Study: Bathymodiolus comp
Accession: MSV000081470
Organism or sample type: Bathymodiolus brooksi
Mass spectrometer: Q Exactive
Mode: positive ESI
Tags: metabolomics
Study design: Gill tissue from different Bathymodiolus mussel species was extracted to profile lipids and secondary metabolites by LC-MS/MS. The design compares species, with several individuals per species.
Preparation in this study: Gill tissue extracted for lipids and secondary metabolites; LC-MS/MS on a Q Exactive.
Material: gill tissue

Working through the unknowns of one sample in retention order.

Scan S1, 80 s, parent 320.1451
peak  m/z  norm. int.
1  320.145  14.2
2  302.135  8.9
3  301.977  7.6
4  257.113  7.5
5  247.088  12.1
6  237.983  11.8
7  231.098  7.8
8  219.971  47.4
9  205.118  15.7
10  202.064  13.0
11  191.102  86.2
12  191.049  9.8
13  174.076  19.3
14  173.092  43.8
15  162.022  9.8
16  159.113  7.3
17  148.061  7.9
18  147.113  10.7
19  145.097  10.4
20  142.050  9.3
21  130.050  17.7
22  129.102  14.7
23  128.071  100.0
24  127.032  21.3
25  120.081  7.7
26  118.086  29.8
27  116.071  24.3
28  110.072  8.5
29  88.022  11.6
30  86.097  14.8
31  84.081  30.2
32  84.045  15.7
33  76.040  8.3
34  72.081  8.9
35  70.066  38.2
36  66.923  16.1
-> Tentatively gamma-glutamyl-meso-diaminopimelic acid, NC(CCCC(NC(=O)CCC(N)C(=O)O)C(=O)O)C(=O)O (C12H21N3O7, [M+H]+). Class: Carboxylic acids and derivatives.
Annotated peaks: 70.066: C4H8N+; 72.081: C4H10N+; 76.040: C2H6NO2+; 84.045: C4H6NO+; 84.081: C5H10N+; 86.097: C5H12N+; 110.072: C5H8N3+; 116.071: C5H10NO2+; 118.086: C5H12NO2+; 120.081: C8H10N+; 128.071: C6H10NO2+ loss of C6H12N2O5; 129.102: C6H13N2O+ loss of C6H9NO6; 130.050: C5H8NO3+ loss of C7H14N2O4; 142.050: C6H8NO3+ loss of C6H14N2O4; 145.097: C6H13N2O2+ loss of C6H9NO5; 147.113: C6H15N2O2+ loss of C6H7NO5; 148.061: C5H10NO4+ loss of C7H12N2O3; 159.113: C7H15N2O2+ loss of C5H7NO5; 173.092: C7H13N2O3+ loss of C5H9NO4; 174.076: C7H12NO4+ loss of C5H10N2O3; 191.102: C7H15N2O4+ loss of C5H7NO3; 205.118: C8H17N2O4+ loss of C4H5NO3; 231.098: C9H15N2O5+ loss of C3H7NO2; 257.113: C11H17N2O5+ loss of CH5NO2; 302.135: C12H20N3O6+ loss of H2O; 320.145: precursor
Possible structures for C12H21N3O7 [M+H]+ (probability): gamma-glutamyl-meso-diaminopimelic acid, NC(CCCC(NC(=O)CCC(N)C(=O)O)C(=O)O)C(=O)O (0.58); NC(CCCC(N)C(=O)OC(=O)C(N)CCC(=O)O)C(=O)O (0.04); not listed (0.38)

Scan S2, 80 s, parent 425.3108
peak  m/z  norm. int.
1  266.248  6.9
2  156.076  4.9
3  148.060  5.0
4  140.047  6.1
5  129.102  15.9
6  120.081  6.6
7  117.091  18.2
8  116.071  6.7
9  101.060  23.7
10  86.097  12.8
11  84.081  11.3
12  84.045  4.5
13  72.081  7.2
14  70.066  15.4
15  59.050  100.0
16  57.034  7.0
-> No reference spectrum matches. No confident formula. Low-mass fragments fit 129.102 C6H13N2O+, 120.081 C8H10N+, 117.091 C6H13O2+, 116.071 C5H10NO2+, 101.060 C5H9O2+, 86.097 C5H12N+, 84.081 C5H10N+, 72.081 C4H10N+, 70.066 C4H8N+, 57.034 C3H5O+. Commonly read as 70.066 (proline immonium), though other structures fit.

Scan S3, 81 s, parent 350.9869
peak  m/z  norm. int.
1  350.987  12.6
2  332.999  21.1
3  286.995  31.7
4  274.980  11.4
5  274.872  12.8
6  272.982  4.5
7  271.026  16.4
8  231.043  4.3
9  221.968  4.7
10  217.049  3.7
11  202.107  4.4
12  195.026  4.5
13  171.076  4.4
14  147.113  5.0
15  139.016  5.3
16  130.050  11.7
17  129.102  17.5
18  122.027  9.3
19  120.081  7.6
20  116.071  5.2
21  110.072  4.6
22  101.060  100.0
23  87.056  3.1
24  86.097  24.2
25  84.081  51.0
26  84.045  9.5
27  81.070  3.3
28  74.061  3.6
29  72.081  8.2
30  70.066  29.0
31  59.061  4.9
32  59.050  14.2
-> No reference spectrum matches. No confident formula. Low-mass fragments fit 147.113 C6H15N2O2+, 130.050 C5H8NO3+, 129.102 C6H13N2O+, 120.081 C8H10N+, 116.071 C5H10NO2+, 101.060 C5H9O2+, 86.097 C5H12N+, 84.081 C5H10N+, 84.045 C4H6NO+, 72.081 C4H10N+, 70.066 C4H8N+, 59.050 C3H7O+. Commonly read as 86.097 (leucine or isoleucine immonium), 84.081 (lysine or pipecolate immonium), 70.066 (proline immonium), though other structures fit.

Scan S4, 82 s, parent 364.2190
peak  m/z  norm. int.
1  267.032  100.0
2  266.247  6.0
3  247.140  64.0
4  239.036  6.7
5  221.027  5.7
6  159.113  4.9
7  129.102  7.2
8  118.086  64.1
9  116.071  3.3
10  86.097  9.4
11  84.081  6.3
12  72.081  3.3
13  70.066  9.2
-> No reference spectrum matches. No confident formula. Low-mass fragments fit 129.102 C6H13N2O+, 118.086 C5H12NO2+, 86.097 C5H12N+, 84.081 C5H10N+, 70.066 C4H8N+.

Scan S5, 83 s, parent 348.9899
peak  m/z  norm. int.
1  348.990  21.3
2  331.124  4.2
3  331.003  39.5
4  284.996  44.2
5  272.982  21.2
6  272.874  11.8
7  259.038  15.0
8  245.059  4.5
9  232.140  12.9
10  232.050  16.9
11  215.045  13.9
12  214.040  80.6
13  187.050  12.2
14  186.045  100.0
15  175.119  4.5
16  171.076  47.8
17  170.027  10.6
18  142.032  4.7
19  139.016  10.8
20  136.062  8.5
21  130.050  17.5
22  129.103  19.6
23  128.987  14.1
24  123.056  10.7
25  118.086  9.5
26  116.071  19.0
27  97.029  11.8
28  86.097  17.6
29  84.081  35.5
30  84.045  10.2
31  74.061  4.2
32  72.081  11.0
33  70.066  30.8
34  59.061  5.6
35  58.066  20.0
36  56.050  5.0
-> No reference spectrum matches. No confident formula. Low-mass fragments fit 136.062 C5H6N5+, 130.050 C5H8NO3+, 129.103 C6H13N2O+, 123.056 C6H7N2O+, 118.086 C5H12NO2+, 116.071 C5H10NO2+, 97.029 C5H5O2+, 86.097 C5H12N+, 84.081 C5H10N+, 84.045 C4H6NO+, 72.081 C4H10N+, 70.066 C4H8N+. Commonly read as 86.097 (leucine or isoleucine immonium), 84.081 (lysine or pipecolate immonium), 70.066 (proline immonium), though other structures fit.

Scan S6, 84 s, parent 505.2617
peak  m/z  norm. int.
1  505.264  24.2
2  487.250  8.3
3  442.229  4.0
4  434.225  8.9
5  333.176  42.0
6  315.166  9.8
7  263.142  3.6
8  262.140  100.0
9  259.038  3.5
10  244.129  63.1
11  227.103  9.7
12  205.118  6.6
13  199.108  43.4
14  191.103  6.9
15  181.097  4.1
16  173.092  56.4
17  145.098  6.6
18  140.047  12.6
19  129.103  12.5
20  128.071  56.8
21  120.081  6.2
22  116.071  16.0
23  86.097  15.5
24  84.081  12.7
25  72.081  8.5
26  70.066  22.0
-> Tentative composition C20H37N6O9+.
Annotated peaks: 70.066: C4H8N+; 72.081: C4H10N+; 84.081: C5H10N+; 86.097: C5H12N+; 116.071: C5H10NO2+; 120.081: C8H10N+; 128.071: C6H10NO2+; 129.103: C6H13N2O+; 140.047: C7H8O3+•; 145.098: C6H13N2O2+; 173.092: C7H13N2O3+; 181.097: C9H13N2O2+; 191.103: C7H15N2O4+; 199.108: C9H15N2O3+; 205.118: C8H17N2O4+; 227.103: C10H15N2O4+; 244.129: C10H18N3O4+; 262.140: C10H20N3O5+; 315.166: C12H27O9+ loss of C8H10N6; 434.225: C17H32N5O8+ loss of C3H5NO; 505.264: precursor

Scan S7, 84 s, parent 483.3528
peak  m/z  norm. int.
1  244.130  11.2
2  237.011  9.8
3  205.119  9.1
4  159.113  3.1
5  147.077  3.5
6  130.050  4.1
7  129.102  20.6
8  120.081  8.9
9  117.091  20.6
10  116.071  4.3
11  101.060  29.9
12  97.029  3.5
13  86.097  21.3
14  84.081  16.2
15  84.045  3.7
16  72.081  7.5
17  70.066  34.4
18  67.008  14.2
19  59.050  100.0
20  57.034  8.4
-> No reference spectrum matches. No confident formula. Low-mass fragments fit 129.102 C6H13N2O+, 120.081 C8H10N+, 117.091 C6H13O2+, 101.060 C5H9O2+, 86.097 C5H12N+, 84.081 C5H10N+, 72.081 C4H10N+, 70.066 C4H8N+. Commonly read as 86.097 (leucine or isoleucine immonium), 84.081 (lysine or pipecolate immonium), 70.066 (proline immonium), though other structures fit.

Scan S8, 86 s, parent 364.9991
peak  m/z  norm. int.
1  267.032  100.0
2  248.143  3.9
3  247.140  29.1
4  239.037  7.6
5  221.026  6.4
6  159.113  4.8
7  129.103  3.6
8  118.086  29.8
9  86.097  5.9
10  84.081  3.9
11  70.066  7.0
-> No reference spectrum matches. No confident formula. Low-mass fragments fit 118.086 C5H12NO2+, 86.097 C5H12N+, 70.066 C4H8N+.

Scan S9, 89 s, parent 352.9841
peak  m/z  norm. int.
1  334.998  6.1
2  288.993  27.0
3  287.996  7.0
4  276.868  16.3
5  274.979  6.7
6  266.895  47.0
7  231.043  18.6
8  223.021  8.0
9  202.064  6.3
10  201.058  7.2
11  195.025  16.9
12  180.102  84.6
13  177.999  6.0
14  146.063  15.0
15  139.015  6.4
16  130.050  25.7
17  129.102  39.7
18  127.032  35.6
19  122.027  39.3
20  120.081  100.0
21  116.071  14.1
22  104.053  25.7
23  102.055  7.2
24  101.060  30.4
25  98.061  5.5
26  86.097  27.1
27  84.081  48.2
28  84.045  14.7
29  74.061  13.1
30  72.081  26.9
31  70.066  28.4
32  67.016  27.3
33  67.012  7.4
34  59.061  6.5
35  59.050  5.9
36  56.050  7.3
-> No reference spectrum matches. No confident formula. Low-mass fragments fit 130.050 C5H8NO3+, 129.102 C6H13N2O+, 120.081 C8H10N+, 116.071 C5H10NO2+, 102.055 C4H8NO2+, 101.060 C5H9O2+, 98.061 C5H8NO+, 86.097 C5H12N+, 84.081 C5H10N+, 84.045 C4H6NO+, 74.061 C3H8NO+, 72.081 C4H10N+, 59.050 C3H7O+. Commonly read as 120.081 (phenylalanine immonium), 86.097 (leucine or isoleucine immonium), 84.081 (lysine or pipecolate immonium), though other structures fit.

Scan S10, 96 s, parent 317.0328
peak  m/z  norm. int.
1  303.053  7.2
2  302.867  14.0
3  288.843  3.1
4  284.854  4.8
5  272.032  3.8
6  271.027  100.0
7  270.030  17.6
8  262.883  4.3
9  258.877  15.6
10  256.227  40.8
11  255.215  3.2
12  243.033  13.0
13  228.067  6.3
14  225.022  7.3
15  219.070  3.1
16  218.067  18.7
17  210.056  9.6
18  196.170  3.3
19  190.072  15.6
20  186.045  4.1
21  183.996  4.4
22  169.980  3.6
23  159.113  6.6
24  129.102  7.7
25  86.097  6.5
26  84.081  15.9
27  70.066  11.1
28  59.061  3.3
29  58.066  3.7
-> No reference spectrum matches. No confident formula. Mass differences fit CH2O2 to 271.027, C2H2O3 to 243.033. Low-mass fragments fit 86.097 C5H12N+, 84.081 C5H10N+, 70.066 C4H8N+. Commonly read as 84.081 (lysine or pipecolate immonium), though other structures fit.

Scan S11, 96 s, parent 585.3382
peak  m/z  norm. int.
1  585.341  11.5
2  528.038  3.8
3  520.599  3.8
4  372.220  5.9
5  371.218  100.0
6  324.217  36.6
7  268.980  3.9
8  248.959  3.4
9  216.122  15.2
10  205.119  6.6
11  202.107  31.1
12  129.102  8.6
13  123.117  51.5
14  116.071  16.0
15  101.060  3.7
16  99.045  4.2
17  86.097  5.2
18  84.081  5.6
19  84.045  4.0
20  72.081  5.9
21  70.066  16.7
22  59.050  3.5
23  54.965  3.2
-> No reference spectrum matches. No confident formula. Low-mass fragments fit 129.102 C6H13N2O+, 123.117 C9H15+, 116.071 C5H10NO2+, 86.097 C5H12N+, 84.081 C5H10N+, 72.081 C4H10N+, 70.066 C4H8N+. Commonly read as 70.066 (proline immonium), though other structures fit.

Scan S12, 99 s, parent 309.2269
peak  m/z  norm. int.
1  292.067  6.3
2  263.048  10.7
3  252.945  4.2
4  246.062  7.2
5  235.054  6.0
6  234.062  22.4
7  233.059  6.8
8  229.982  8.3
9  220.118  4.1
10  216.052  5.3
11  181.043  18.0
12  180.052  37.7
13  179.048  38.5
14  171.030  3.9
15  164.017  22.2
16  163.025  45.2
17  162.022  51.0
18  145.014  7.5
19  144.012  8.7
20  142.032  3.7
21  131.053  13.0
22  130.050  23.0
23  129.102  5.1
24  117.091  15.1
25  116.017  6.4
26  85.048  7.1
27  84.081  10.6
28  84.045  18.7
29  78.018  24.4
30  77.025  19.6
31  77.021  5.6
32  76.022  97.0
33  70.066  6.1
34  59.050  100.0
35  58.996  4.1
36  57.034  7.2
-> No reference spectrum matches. No confident formula. Low-mass fragments fit 129.102 C6H13N2O+, 117.091 C6H13O2+, 84.081 C5H10N+, 84.045 C4H6NO+, 70.066 C4H8N+. Commonly read as 84.045 (glutamate or glutamine fragment), though other structures fit.

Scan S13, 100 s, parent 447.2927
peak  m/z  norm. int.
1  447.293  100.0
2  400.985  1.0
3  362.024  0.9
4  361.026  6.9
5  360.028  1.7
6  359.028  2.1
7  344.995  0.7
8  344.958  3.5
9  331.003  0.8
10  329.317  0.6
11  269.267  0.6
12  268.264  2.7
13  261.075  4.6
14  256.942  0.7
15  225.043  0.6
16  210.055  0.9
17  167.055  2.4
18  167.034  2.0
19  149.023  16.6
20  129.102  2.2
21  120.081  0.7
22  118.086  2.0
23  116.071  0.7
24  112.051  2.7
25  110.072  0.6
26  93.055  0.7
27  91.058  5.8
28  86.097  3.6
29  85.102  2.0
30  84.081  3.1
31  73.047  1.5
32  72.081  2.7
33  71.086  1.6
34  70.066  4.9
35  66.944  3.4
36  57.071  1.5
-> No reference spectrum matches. No confident formula. Low-mass fragments fit 149.023 C8H5O3+, 129.102 C6H13N2O+, 118.086 C5H12NO2+, 112.051 C4H6N3O+, 86.097 C5H12N+, 85.102 C6H13+, 84.081 C5H10N+, 72.081 C4H10N+, 71.086 C5H11+, 70.066 C4H8N+, 57.071 C4H9+. Commonly read as 149.023 (phthalate), 86.097 (leucine or isoleucine immonium), 84.081 (lysine or pipecolate immonium), though other structures fit.

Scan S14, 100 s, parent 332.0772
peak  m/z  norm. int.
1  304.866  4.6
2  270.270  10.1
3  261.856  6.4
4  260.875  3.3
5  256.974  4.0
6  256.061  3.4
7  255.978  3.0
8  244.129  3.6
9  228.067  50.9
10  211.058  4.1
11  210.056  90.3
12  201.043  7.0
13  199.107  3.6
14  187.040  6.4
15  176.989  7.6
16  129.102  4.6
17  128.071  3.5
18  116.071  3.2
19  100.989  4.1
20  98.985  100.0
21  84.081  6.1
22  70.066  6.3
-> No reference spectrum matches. Formula candidates: C11H19NNaO7S+ 0.38. Low-mass fragments fit 84.081 C5H10N+, 70.066 C4H8N+.

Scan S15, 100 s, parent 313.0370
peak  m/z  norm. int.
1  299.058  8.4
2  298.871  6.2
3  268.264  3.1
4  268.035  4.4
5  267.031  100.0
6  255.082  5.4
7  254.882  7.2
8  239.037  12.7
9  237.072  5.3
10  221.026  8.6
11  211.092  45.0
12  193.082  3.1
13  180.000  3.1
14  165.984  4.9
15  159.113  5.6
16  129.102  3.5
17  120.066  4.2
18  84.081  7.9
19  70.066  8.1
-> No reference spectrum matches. No confident formula. Mass differences fit CH2O2 to 267.031, C2H2O3 to 239.037. Low-mass fragments fit 84.081 C5H10N+, 70.066 C4H8N+.

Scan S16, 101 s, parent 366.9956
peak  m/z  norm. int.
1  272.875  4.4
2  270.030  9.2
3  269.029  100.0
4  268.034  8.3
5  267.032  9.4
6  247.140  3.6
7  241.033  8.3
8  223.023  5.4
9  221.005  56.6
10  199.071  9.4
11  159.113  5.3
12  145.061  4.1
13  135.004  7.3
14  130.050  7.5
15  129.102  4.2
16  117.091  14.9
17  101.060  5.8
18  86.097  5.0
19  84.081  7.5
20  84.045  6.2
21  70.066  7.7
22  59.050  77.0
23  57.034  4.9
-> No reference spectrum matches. No confident formula. Low-mass fragments fit 159.113 C7H15N2O2+, 130.050 C5H8NO3+, 117.091 C6H13O2+, 101.060 C5H9O2+, 84.081 C5H10N+, 84.045 C4H6NO+, 70.066 C4H8N+.
